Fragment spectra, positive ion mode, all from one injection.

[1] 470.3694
strong (>30%): 89.0597 [C4H9O2+] 133.0861
medium (5-30%): 71.0855 [C5H11+] 85.1011 [C6H13+] 117.0915 [C6H13O2+] 177.1126 [C8H17O4+] 327.2029 [C14H31O8+ (loss of C9H21N)]
weak (<5%): 69.0695 215.2011 [C13H27O2+] 221.1388 239.1499 259.2295 453.3445
Annotation?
Tentatively CCCCCCCCCOCCOCCOCCOCCOCCOCCOCCO (C23H48O8, [M+NH4]+). Likely class: Organooxygen compounds. tR 590 s.
Chance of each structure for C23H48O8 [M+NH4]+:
CCCCCCCCCOCCOCCOCCOCCOCCOCCOCCO, p=61%
something else, p=39%

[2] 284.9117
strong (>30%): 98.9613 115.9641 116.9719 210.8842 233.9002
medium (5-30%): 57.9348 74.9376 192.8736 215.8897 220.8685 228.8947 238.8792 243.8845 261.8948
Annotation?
Likely inorganic or metal-containing ion. tR 590 s.

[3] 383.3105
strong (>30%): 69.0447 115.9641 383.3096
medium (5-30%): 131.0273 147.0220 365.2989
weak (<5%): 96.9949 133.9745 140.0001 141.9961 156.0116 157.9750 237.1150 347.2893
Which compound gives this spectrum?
Precursor loses H2O to 365.2989. Small ions: 69.0447 C3H5N2+. No formula scored well. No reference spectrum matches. tR 591 s.

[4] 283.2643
strong (>30%): 57.0702 [C4H9+] 67.0546 [C5H7+] 69.0702 [C5H9+] 81.0703 [C6H9+] 83.0860 [C6H11+] 95.0861 [C7H11+ (loss of C11H24O2)] 109.1020 [C8H13+ (loss of C10H22O2)] 135.1178 208.8862 213.8912
medium (5-30%): 93.0705 [C7H9+ (loss of C11H26O2)] 97.1019 [C7H13+ (loss of C11H22O2)] 113.9645 231.9030
What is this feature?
Likely formula C18H34O2 ([M+H]+, ion C18H35O2+). tR 591 s.

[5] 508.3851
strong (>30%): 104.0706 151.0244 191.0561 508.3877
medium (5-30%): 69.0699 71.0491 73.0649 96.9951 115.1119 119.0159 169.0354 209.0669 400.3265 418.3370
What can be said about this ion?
Small ions: 104.0706 C4H10NO2+, 69.0699 C5H9+. No formula scored well. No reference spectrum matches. tR 593 s.

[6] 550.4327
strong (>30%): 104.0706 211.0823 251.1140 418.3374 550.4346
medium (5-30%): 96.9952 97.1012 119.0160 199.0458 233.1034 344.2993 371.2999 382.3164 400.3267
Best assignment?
Small ions: 104.0706 C4H10NO2+, 97.1012 C7H13+. No formula scored well. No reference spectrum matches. tR 595 s.

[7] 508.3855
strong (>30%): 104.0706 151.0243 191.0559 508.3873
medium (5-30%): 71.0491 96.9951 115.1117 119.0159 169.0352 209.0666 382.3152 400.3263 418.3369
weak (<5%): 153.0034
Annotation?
Small ions: 104.0706 C4H10NO2+. Formula candidates: C27H58NO3S2+ (96% of fragment height). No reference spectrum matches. tR 597 s.

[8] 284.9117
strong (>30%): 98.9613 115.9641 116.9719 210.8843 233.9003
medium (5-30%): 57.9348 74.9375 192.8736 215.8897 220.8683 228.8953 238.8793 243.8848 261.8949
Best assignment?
Likely inorganic or metal-containing ion. tR 597 s.

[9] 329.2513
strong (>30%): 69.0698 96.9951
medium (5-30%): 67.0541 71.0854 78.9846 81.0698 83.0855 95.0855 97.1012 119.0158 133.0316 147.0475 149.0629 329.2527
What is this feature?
Small ions: 97.1012 C7H13+, 95.0855 C7H11+, 83.0855 C6H11+, 81.0698 C6H9+, 71.0854 C5H11+, 69.0698 C5H9+, 67.0541 C5H7+. No formula scored well. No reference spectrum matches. tR 597 s.

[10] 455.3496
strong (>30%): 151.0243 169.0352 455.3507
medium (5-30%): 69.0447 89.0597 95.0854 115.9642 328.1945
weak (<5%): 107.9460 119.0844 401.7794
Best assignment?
Small ions: 95.0854 C7H11+, 89.0597 C4H9O2+, 69.0447 C3H5N2+. No formula scored well. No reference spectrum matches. tR 598 s.

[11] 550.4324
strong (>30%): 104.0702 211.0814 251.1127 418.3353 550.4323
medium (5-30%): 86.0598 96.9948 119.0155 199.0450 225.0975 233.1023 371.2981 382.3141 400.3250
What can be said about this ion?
Small ions: 104.0702 C4H10NO2+, 86.0598 C4H8NO+. Formula candidates: C30H64NO3S2+ (96% of fragment height). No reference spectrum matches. tR 598 s.

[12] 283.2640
strong (>30%): 57.0698 [C4H9+] 67.0541 [C5H7+] 69.0698 [C5H9+] 81.0698 [C6H9+] 83.0855 [C6H11+] 95.0855 [C7H11+ (loss of C11H24O2)] 109.1012 [C8H13+ (loss of C10H22O2)]
medium (5-30%): 93.0698 [C7H9+ (loss of C11H26O2)] 97.1011 [C7H13+ (loss of C11H22O2)] 107.0855 [C8H11+ (loss of C10H24O2)] 121.1013 [C9H13+ (loss of C9H22O2)] 135.1170 [C10H15+ (loss of C8H20O2)] 190.8737 208.8846
What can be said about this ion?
Likely formula C18H34O2 ([M+H]+, ion C18H35O2+). tR 598 s.

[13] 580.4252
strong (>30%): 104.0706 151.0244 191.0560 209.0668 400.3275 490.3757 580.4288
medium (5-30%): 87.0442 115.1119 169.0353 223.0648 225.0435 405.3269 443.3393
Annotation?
Small ions: 104.0706 C4H10NO2+, 87.0442 C4H7O2+. No formula scored well. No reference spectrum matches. tR 599 s.

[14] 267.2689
strong (>30%): 55.0542 [C4H7+] 57.0698 [C4H9+] 67.0541 [C5H7+] 69.0698 [C5H9+ (loss of C13H26O)] 81.0698 [C6H9+ (loss of C12H26O)] 83.0854 [C6H11+ (loss of C12H24O)] 95.0855 [C7H11+ (loss of C11H24O)] 109.1012 [C8H13+ (loss of C10H22O)]
medium (5-30%): 71.0491 [C4H7O+ (loss of C14H28)] 71.0854 [C5H11+ (loss of C13H24O)] 93.0699 [C7H9+ (loss of C11H26O)] 97.1011 [C7H13+ (loss of C11H22O)] 98.9841 123.1168 [C9H15+ (loss of C9H20O)]
Identity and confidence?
A weak lead: FOH 18:2, C18H34O, [M+H]+. tR 599 s.

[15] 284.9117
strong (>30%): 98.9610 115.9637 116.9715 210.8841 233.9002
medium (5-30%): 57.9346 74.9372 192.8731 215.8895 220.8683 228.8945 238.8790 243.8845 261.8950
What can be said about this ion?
Likely inorganic or metal-containing ion. tR 602 s.

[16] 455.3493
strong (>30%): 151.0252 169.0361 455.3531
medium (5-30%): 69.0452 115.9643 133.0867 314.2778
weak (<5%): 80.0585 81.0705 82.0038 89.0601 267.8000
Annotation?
Small ions: 89.0601 C4H9O2+, 69.0452 C3H5N2+. No formula scored well. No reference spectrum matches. tR 602 s.

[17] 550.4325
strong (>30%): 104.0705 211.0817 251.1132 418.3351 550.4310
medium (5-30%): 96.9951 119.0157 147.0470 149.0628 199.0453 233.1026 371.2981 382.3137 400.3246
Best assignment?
Formula candidates: C30H64NO3S2+ (96% of fragment height). Top candidate: [M+H]+ of C30H63NO3S2. If C30H64NO3S2+: main product ions: 418.3351 C23H48NO3S+, 400.3246 C23H46NO2S+, 371.2981 C22H43O2S+, 251.1132 C11H23O2S2+, 233.1026 C11H21OS2+, 211.0817 C8H19O2S2+, 199.0453 C6H15O3S2+, 149.0628 C6H13O2S+, 147.0470 C6H11O2S+, 119.0157 C4H7O2S+, 104.0705 C4H10NO2+, 96.9951 CH5O3S+. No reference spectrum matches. tR 602 s.

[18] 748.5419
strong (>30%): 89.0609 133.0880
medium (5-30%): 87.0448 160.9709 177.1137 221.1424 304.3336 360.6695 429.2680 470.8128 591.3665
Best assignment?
Tentative composition C36H78NO14+. tR 603 s.

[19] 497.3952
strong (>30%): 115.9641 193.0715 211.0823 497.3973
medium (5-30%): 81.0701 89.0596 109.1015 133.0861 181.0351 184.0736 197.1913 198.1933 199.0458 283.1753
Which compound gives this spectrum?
Small ions: 109.1015 C8H13+, 89.0596 C4H9O2+, 81.0701 C6H9+. No formula scored well. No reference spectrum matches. tR 603 s.

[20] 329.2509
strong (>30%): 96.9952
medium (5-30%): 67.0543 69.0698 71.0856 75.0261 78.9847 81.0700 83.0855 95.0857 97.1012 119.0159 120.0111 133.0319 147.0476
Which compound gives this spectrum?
Small ions: 97.1012 C7H13+, 95.0857 C7H11+, 83.0855 C6H11+, 81.0700 C6H9+, 71.0856 C5H11+, 69.0698 C5H9+, 67.0543 C5H7+. No formula scored well. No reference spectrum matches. tR 603 s.

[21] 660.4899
strong (>30%): 89.0596 [C4H9O2+] 133.0860
medium (5-30%): 87.0439 [C4H7O2+] 177.1125 [C8H17O4+] 503.3076 [C22H47O12+ (loss of C10H23N)]
weak (<5%): 131.0703 175.0967 221.1387 459.2850
What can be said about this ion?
Tentatively CCCCCCCCCCOCCOCCOCCOCCOCCOCCOCCOCCOCCOCCOCCO or a related isomer (C32H66O12, [M+NH4]+). Likely class: Organooxygen compounds. tR 604 s.
Chance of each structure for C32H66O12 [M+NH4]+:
CCCCCCCCCCOCCOCCOCCOCCOCCOCCOCCOCCOCCOCCOCCO, p=42%
something else, p=58%

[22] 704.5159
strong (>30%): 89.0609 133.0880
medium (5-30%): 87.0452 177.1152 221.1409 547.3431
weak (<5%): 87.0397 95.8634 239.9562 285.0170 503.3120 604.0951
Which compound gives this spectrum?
Tentative composition C34H74NO13+. tR 604 s.

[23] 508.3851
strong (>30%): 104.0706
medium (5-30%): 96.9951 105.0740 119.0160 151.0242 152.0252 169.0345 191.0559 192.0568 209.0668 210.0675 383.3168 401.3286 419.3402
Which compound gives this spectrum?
Small ions: 104.0706 C4H10NO2+. Formula candidates: C26H54NO8+ (80% of fragment height). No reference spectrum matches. tR 605 s.

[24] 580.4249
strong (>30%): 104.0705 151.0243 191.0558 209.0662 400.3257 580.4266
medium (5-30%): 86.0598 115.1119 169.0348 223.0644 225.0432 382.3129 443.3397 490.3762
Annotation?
Small ions: 104.0705 C4H10NO2+, 86.0598 C4H8NO+. No formula scored well. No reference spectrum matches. tR 605 s.

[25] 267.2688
strong (>30%): 55.0542 [C4H7+] 57.0698 [C4H9+] 67.0541 [C5H7+] 69.0698 [C5H9+ (loss of C13H26O)] 81.0698 [C6H9+ (loss of C12H26O)] 83.0854 [C6H11+ (loss of C12H24O)] 95.0854 [C7H11+ (loss of C11H24O)] 109.1011 [C8H13+ (loss of C10H22O)]
medium (5-30%): 71.0490 [C4H7O+ (loss of C14H28)] 71.0854 [C5H11+ (loss of C13H24O)] 79.0541 [C6H7+ (loss of C12H28O)] 97.1011 [C7H13+ (loss of C11H22O)] 98.9842 123.1168 [C9H15+ (loss of C9H20O)]
Annotation?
A weak lead: FOH 18:2, C18H34O, [M+H]+. tR 605 s.

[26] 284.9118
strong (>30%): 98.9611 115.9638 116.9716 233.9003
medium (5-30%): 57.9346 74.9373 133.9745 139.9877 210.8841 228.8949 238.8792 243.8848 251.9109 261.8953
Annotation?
Likely inorganic or metal-containing ion. tR 606 s.

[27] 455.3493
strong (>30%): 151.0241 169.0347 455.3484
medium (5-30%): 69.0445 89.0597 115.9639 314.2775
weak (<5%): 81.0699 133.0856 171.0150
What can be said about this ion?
Small ions: 89.0597 C4H9O2+, 69.0445 C3H5N2+. No formula scored well. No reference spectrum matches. tR 606 s.

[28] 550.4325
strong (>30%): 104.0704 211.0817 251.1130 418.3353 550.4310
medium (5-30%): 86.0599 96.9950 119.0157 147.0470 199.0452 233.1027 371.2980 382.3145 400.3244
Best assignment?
Small ions: 104.0704 C4H10NO2+, 86.0599 C4H8NO+. Formula candidates: C30H64NO3S2+ (96% of fragment height). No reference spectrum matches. tR 606 s.

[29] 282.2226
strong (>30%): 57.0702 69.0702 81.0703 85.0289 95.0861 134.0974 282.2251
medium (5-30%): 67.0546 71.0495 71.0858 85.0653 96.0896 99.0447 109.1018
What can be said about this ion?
Formula candidates: C20H28N+ (61% of fragment height). Top candidate: [M+H]+ of C20H27N. If C20H28N+: peaks explained: 134.0974 C9H12N+, 109.1018 C8H13+, 95.0861 C7H11+, 81.0703 C6H9+, 71.0858 C5H11+, 69.0702 C5H9+, 67.0546 C5H7+, 57.0702 C4H9+. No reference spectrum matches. tR 607 s.

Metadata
Acquired on: Orbitrap ID-X
Sample: method: Orbitrap ID-X LC-MS/MS; run type: blank
Project: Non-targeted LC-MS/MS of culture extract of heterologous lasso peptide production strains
